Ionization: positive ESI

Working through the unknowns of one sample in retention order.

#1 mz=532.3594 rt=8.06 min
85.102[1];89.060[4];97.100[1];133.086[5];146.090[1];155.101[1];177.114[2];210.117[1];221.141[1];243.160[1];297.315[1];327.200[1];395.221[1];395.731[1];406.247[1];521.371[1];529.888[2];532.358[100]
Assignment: Small ions: 133.086 C6H13O3+, 89.060 C4H9O2+, 85.102 C6H13+. Commonly read as 133.086 (polyethylene glycol unit), 89.060 (polyethylene glycol unit), though other structures fit.

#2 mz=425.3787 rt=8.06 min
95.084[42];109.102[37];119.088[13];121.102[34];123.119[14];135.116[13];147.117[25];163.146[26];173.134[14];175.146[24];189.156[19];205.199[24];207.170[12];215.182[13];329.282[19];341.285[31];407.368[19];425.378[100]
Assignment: Composition C30H49O+; not identified further.

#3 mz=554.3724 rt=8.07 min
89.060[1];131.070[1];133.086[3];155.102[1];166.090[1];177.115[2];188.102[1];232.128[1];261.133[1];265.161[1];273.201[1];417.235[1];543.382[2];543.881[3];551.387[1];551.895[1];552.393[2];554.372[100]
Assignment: Small ions: 133.086 C6H13O3+, 131.070 C6H11O3+, 89.060 C4H9O2+. Commonly read as 133.086 (polyethylene glycol unit), 89.060 (polyethylene glycol unit), though other structures fit.
